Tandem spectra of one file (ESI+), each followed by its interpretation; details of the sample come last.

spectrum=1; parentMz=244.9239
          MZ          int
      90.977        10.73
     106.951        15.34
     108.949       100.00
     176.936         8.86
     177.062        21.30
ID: Reads as inorganic or metal-containing ion. Observed at 0.7 min.

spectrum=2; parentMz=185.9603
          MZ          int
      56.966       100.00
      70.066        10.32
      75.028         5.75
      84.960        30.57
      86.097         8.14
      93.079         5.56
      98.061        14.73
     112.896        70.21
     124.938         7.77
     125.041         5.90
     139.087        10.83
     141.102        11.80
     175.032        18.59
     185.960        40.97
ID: No confident match or formula. Observed at 0.8 min.

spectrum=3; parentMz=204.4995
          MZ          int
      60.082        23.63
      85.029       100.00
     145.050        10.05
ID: No annotation. Observed at 1.2 min.

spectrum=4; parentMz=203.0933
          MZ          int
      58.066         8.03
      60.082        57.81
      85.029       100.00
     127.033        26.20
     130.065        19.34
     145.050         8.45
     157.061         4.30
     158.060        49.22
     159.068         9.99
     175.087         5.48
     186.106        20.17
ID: Not annotated. Observed at 1.3 min.

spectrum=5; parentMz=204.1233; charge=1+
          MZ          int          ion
      55.935         9.56
      60.045        20.20    C2H6NO+
      60.082        19.29    C3H10N+
      85.029       100.00    C4H5O2+
     145.049         6.98 C6H9O4+ (loss of C3H9N)
     163.941         5.57
     181.011         8.11
     181.950         4.76
     204.123        26.93  precursor
ID: The ion is C9H18NO4+. A better scan would help confirm this. Observed at 4.2 min.

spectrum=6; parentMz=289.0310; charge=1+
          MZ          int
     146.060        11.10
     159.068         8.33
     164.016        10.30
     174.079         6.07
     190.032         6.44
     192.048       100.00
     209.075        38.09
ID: Mass differences fit SO3 to 209.075. Tentative formulas, best first: C10H13N2O4S2+ (score 0.12, explains 44%). Observed at 4.6 min.

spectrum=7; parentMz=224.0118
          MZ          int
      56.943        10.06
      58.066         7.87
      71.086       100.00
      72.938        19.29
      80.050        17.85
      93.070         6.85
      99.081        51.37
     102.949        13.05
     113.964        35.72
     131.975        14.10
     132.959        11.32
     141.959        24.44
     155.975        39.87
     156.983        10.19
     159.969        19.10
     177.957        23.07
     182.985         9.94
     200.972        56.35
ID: Reads as inorganic or metal-containing ion. Observed at 7.1 min.

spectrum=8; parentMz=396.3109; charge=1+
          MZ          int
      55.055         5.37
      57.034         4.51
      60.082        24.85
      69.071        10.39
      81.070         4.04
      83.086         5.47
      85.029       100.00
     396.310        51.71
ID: Tentative formulas, best first: C23H42NO4+ (score 0.84, explains 76%). Assuming C23H42NO4+: peaks explained: 85.029 C4H5O2+, 83.086 C6H11+, 81.070 C6H9+, 69.071 C5H9+, 60.082 C3H10N+, 57.034 C3H5O+, 55.055 C4H7+. Observed at 8.2 min.

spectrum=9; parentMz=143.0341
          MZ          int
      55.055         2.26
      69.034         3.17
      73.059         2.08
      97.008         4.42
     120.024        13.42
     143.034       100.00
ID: Mass differences fit C2H2O3 to 69.034. Observed at 8.7 min.

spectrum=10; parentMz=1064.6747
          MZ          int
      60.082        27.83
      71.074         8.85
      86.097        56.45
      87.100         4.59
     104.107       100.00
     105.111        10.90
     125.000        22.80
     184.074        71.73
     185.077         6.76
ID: No annotation. Observed at 10.1 min.

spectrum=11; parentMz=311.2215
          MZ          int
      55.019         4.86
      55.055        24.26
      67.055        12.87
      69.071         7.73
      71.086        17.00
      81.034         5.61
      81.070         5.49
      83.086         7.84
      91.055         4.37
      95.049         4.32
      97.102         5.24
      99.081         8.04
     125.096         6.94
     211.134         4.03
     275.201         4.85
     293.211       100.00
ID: The ion is C18H31O4+. Observed at 10.3 min.

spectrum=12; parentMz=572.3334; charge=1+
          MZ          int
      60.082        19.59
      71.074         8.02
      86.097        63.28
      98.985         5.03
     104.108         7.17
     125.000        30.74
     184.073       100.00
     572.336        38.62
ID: Tentative formulas, best first: C29H51NO8P+ (score 0.12, explains 88%). Observed at 10.8 min.

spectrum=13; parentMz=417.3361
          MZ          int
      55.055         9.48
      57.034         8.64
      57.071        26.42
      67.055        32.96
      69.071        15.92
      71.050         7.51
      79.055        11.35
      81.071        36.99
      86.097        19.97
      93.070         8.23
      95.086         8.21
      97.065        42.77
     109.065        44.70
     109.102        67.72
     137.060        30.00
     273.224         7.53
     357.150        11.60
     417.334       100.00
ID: Unknown. Observed at 13.7 min.

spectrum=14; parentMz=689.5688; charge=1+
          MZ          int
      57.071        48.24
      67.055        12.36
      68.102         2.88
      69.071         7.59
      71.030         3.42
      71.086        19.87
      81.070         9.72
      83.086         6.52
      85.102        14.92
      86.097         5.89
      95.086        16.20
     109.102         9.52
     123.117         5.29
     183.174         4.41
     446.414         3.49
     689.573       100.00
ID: Not annotated. Observed at 13.9 min.

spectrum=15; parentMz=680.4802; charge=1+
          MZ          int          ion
      57.071        99.02 C4H9+ (piece *C(C)(C)C)
      91.055         5.60      C7H7+
     147.117         5.01    C11H15+
     251.047         7.72 C12H12O4P+
     327.078        72.71 C18H16O4P+
     383.140        30.18
     439.204        38.87 C26H32O4P+
     495.195         5.64
     495.267       100.00 C30H40O4P+
     551.332        14.84 C34H48O4P+
     663.455        78.91 C42H64O4P+ (loss of NH3)
ID: Likely Tris(2,4-di-tert-butylphenyl)phosphate, CC(C)(C)c1ccc(OP(=O)(Oc2ccc(C(C)(C)C)cc2C(C)(C)C)Oc2ccc(C(C)(C)C)cc2C(C)(C)C)c(C(C)(C)C)c1 (C42H63O4P, [M+NH4]+). Class: Organic phosphoric acids and derivatives. Observed at 14.2 min.
Ranked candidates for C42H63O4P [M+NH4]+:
  Tris(2,4-di-tert-butylphenyl)phosphate, CC(C)(C)c1ccc(OP(=O)(Oc2ccc(C(C)(C)C)cc2C(C)(C)C)Oc2ccc(C(C)(C)C)cc2C(C)(C)C)c(C(C)(C)C)c1: 73%
  something else: 27%

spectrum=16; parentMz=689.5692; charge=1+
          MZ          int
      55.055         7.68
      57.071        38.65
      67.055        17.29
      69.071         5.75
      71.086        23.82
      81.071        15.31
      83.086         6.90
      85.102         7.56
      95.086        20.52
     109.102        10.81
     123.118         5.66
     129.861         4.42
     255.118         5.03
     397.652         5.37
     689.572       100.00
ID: No annotation. Observed at 14.5 min.

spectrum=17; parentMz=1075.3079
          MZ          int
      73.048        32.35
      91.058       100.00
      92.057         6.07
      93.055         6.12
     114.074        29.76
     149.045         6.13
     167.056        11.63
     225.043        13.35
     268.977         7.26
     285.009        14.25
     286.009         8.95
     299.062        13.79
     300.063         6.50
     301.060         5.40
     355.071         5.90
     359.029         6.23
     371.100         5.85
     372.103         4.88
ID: No confident match or formula. Observed at 14.7 min.

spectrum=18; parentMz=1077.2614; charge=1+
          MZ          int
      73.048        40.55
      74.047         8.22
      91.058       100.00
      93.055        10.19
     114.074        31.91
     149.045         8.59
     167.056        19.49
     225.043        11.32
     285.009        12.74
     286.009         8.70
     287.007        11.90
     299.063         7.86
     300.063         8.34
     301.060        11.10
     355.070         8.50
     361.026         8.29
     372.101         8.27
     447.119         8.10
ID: No confident match or formula. Observed at 14.7 min.

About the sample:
Species: Mus musculus domesticus
Mass spectrometer: Q Exactive
Material: serum
Study: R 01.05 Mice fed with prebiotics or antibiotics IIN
Keywords: Mice serum, antibiotics, prebiotics
